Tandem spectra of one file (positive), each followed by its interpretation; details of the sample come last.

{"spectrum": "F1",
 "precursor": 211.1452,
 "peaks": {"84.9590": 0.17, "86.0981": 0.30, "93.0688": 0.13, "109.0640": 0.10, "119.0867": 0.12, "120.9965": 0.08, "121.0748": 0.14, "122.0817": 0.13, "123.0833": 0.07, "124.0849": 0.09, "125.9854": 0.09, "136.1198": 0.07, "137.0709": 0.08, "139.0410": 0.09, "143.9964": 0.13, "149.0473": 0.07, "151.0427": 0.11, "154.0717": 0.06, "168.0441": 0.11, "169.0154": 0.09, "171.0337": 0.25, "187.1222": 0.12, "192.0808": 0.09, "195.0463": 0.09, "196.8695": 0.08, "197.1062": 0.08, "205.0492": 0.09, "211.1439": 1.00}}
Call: Best ion formula, uncertain: C11H19N2O2+. This scan alone may not settle the call. Retention 238 s.

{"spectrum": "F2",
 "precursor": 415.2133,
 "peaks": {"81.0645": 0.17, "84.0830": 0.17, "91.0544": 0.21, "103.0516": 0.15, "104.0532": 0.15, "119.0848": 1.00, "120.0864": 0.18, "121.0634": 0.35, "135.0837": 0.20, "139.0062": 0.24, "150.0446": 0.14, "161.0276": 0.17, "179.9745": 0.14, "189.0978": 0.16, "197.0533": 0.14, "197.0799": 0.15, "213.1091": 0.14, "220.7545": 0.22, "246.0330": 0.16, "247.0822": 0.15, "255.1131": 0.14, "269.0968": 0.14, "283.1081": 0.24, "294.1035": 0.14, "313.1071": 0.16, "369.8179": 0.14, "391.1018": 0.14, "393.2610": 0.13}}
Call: Ion formula C24H31O6+; adduct and structure open. This scan alone may not settle the call. Some main peaks are unassigned, so the spectrum may be mixed. Retention 253 s.

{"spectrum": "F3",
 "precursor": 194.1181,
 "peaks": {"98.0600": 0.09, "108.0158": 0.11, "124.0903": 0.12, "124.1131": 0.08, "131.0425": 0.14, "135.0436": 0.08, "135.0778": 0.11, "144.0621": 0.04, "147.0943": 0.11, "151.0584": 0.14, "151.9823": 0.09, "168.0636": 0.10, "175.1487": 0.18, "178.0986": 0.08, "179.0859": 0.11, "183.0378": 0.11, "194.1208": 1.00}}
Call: Neutral losses: C3H9N to 135.0436. Small ions: 124.1131 C8H14N+. Retention 236 s.

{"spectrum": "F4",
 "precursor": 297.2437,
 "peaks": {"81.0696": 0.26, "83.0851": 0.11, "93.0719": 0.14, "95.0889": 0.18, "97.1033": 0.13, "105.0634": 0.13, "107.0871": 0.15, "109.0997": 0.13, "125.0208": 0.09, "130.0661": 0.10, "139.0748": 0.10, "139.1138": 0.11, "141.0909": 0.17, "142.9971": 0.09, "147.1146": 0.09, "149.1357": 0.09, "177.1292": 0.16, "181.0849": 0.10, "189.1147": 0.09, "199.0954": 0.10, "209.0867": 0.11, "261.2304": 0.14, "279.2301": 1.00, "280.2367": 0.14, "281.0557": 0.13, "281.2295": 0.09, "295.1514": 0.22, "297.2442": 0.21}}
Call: Ion formula C18H33O3+; adduct and structure open. Retention 255 s.

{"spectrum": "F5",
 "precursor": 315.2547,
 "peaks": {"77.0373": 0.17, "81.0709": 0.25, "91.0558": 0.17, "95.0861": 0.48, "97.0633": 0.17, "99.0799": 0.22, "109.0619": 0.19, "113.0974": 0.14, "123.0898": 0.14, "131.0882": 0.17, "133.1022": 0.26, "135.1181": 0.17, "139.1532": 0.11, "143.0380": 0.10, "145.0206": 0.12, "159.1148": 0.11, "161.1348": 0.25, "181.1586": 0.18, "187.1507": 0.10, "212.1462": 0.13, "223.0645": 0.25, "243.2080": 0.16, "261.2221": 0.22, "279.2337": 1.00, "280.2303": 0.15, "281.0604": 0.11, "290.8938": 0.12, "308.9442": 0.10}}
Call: Neutral losses: 2 H2O to 279.2337, 3 H2O to 261.2221. Best ion formula, uncertain: C18H35O4+. Retention 250 s.

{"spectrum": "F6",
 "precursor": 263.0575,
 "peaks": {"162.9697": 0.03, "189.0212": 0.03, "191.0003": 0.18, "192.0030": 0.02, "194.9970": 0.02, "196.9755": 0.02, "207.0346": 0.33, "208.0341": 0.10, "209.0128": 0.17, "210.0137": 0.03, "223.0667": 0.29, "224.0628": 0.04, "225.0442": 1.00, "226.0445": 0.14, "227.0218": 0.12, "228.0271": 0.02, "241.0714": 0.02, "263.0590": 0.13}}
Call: Reads as siloxane background ion. Confidence 0.95. Retention 234 s.

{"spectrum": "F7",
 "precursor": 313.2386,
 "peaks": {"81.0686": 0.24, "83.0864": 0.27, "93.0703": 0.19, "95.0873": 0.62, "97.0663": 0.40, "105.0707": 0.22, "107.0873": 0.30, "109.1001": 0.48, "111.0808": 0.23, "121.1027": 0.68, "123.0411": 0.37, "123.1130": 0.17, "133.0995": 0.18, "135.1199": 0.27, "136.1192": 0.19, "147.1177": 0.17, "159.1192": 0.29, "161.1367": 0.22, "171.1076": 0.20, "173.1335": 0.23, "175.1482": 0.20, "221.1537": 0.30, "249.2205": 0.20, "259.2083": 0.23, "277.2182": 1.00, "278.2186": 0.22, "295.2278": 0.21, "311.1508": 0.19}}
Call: Neutral losses: H2O to 295.2278, 2 H2O to 277.2182. Ion formula C18H33O4+; adduct and structure open. This scan alone may not settle the call. Some main peaks are unassigned, so the spectrum may be mixed. Retention 235 s.

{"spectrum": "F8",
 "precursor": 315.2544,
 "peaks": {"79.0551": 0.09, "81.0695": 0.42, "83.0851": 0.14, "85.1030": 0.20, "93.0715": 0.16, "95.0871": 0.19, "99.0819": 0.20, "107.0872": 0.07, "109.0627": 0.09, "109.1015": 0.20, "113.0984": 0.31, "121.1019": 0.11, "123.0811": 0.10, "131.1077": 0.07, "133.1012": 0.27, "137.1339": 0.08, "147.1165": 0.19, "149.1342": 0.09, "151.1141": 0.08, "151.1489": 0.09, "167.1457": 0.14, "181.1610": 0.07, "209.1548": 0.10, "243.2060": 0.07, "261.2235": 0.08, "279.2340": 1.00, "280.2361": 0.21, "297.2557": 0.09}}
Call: Neutral losses: 2 H2O to 279.2340. Best ion formula, uncertain: C18H35O4+. Confidence 0.79. Retention 251 s.

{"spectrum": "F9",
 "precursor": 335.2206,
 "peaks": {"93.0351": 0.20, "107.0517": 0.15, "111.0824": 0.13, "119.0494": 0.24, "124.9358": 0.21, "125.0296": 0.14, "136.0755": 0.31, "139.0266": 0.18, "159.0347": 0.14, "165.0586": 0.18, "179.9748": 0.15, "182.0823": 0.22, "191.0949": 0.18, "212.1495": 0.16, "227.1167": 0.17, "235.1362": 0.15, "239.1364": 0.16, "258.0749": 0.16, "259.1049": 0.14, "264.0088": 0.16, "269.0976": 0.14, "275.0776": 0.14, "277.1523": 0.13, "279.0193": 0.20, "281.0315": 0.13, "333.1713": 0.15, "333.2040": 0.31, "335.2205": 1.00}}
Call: Best ion formula, uncertain: C20H31O4+. This scan alone may not settle the call. Some main peaks are unassigned, so the spectrum may be mixed. Retention 237 s.

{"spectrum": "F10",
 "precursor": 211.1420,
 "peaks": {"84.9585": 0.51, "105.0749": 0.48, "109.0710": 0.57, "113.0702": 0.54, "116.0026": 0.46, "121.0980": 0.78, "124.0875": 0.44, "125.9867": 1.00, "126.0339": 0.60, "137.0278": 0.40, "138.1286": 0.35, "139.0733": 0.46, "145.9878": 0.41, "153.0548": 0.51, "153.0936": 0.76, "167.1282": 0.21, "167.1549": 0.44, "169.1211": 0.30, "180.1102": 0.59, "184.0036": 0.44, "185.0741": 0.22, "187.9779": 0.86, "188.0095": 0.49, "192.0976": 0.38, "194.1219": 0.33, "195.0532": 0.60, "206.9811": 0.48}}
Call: No annotation. Retention 231 s.

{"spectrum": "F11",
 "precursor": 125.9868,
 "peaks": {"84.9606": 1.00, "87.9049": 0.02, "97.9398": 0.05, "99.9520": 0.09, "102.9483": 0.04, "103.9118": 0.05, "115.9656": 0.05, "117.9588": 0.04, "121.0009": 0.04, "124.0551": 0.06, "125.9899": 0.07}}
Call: Reads as inorganic or metal-containing ion. Confidence 0.65. Retention 242 s.

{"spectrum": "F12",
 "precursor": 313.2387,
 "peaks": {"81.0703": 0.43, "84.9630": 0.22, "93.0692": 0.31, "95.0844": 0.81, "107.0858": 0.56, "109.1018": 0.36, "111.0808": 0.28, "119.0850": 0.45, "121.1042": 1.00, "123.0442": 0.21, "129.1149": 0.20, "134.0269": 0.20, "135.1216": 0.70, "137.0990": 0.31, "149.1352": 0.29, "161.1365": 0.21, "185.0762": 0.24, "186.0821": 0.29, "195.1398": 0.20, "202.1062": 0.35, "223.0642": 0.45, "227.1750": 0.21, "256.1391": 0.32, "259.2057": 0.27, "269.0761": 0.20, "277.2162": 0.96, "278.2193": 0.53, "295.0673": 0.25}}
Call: Neutral losses: 2 H2O to 277.2162, 3 H2O to 259.2057. Small ions: 109.1018 C8H13+, 107.0858 C8H11+, 93.0692 C7H9+, 81.0703 C6H9+. Retention 236 s.

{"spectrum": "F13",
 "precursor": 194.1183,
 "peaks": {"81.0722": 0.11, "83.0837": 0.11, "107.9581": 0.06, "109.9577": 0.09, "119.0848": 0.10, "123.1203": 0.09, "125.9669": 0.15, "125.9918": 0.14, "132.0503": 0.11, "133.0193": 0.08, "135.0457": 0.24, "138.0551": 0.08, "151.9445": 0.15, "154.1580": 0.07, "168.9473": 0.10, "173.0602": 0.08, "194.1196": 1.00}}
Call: Neutral losses: C4H8 to 138.0551, C3H9N to 135.0457. Retention 237 s.

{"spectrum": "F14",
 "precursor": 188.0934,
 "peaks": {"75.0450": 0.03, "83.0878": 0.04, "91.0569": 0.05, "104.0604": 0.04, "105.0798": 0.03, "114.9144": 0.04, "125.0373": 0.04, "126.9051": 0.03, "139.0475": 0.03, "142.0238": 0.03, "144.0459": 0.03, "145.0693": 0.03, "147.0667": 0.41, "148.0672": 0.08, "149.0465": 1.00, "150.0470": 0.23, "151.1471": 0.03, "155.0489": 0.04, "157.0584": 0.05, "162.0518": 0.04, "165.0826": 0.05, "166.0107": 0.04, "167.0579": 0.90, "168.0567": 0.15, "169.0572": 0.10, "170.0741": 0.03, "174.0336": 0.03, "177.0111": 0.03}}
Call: Reads as siloxane background ion. Confidence 0.95. Retention 232 s.

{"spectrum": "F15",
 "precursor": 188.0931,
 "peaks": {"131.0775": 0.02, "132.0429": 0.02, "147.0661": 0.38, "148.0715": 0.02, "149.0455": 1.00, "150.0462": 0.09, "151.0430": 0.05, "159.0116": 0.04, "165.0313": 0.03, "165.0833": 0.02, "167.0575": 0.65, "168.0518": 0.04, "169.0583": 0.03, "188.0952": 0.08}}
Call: Reads as siloxane background ion. Confidence 0.95. Retention 231 s.

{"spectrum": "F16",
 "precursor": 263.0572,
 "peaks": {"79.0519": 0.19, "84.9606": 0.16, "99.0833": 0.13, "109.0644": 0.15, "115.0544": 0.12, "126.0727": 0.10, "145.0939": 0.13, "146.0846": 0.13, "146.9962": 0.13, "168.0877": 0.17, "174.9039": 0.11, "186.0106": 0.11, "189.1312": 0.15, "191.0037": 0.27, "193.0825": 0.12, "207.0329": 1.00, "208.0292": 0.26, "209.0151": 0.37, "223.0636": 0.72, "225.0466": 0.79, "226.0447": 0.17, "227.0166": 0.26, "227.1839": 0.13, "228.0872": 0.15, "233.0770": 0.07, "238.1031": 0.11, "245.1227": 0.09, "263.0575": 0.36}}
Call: Reads as siloxane background ion. This scan alone may not settle the call. Confidence 0.93. Retention 243 s.

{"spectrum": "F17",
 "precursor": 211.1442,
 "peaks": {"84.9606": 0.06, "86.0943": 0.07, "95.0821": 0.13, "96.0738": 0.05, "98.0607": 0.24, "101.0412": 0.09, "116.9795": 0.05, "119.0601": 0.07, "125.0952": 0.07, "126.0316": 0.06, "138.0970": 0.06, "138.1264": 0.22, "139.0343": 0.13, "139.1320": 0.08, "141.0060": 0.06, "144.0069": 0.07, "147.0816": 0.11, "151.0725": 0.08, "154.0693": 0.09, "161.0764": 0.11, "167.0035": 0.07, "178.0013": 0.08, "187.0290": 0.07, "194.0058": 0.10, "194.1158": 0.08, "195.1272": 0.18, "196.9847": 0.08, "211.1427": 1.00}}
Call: Small ions: 98.0607 C5H8NO+. Retention 231 s.

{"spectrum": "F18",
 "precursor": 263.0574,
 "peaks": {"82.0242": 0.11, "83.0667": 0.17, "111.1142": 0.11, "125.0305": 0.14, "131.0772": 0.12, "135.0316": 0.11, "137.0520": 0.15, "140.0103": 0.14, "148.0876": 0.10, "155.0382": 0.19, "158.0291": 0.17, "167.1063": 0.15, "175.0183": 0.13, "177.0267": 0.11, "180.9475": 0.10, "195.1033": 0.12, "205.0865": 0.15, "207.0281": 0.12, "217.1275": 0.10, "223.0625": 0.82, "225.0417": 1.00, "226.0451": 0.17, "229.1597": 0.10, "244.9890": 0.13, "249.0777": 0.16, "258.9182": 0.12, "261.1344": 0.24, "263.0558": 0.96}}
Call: Reads as siloxane background ion. This scan alone may not settle the call. Confidence 0.93. Retention 247 s.

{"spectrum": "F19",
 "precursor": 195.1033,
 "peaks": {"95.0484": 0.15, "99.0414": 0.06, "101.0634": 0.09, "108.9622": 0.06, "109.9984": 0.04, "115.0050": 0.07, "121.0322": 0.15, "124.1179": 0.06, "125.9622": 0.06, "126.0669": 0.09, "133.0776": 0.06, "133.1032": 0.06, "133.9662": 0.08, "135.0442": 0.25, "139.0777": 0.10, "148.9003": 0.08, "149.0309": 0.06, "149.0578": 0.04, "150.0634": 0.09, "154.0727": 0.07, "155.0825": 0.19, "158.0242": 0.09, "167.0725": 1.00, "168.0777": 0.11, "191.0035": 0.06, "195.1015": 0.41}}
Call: Neutral losses: C2H4 to 167.0725. Ion formula C11H15O3+; adduct and structure open. This scan alone may not settle the call. Some main peaks are unassigned, so the spectrum may be mixed. Retention 252 s.

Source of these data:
Organism or sample type: Eggerthella lenta
MS platform: maXis
Preparation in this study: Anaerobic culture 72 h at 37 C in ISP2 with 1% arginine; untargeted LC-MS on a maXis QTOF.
Sample: time: 72 h; medium: ISP2 with 1% arginine; method: maXis; strain: DSM15644; setting: anaerobic, 37 C
Dataset: UCSF E lenta cultures of 30 isolates
Keywords: culture
